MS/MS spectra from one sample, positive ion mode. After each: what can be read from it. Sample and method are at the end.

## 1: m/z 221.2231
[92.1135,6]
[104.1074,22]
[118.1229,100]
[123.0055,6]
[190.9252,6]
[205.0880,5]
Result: Low-mass fragments fit 118.1229 C6H16NO+, 104.1074 C5H14NO+. Formula: undetermined. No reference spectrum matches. Retention time: 2018 s.

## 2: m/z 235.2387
[118.1228,100] [C6H16NO+]
[132.1385,6] [C7H18NO+]
Result: Ion formula probably C12H31N2O2+. Retention time: 2012 s.

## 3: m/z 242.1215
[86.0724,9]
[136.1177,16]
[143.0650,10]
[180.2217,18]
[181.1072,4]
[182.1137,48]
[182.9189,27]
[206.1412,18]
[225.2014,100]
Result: Ion formula probably C12H20NO2S+. A better scan would help confirm this. Much of the strong signal is not assigned to this ion. Retention time: 2018 s.

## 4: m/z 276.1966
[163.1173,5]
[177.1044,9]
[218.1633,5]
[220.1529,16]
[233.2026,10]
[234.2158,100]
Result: Ion formula C17H26NO2+; adduct and structure open. A better scan would help confirm this. Much of the strong signal is not assigned to this ion. Retention time: 2017 s.

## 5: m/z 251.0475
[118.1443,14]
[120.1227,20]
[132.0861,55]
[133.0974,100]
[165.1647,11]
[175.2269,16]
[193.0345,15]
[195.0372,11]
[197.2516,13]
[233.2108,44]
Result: Formula: undetermined. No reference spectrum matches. Retention time: 2018 s.

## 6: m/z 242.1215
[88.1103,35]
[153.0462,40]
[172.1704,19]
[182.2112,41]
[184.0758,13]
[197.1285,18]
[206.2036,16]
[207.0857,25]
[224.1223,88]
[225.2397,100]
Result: Ion formula probably C12H20NO2S+. A better scan would help confirm this. Much of the strong signal is not assigned to this ion. Retention time: 2029 s.

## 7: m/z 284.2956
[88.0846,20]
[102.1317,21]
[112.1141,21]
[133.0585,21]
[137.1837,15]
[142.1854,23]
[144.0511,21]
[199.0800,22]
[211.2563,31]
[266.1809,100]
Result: Ion formula probably C18H38NO+. Much of the strong signal is not assigned to this ion. Retention time: 2013 s.

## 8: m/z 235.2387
[118.1229,100] [C6H16NO+]
[132.1383,7] [C7H18NO+]
Result: Ion formula probably C12H31N2O2+. Retention time: 2033 s.

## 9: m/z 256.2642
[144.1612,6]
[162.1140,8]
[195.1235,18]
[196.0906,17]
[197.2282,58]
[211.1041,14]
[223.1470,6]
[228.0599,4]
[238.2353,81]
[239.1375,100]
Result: Ion formula probably C16H34NO+. Much of the strong signal is not assigned to this ion. Retention time: 2021 s.

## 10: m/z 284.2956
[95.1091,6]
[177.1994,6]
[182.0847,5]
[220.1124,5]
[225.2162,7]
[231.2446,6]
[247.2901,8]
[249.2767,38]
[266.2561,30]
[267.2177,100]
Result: Ion formula probably C18H38NO+. Much of the strong signal is not assigned to this ion. Retention time: 2035 s.

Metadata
Organism or sample type: Homo sapiens
Mass spectrometer: LTQ Orbitrap Velos
Study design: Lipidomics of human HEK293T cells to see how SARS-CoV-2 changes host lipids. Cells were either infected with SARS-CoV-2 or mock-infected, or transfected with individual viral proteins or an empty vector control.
Sample: strain: HEK293T-ACE2; material: cells; treatment: SARS-CoV-2 infection (USA-WA1/2020)
Title: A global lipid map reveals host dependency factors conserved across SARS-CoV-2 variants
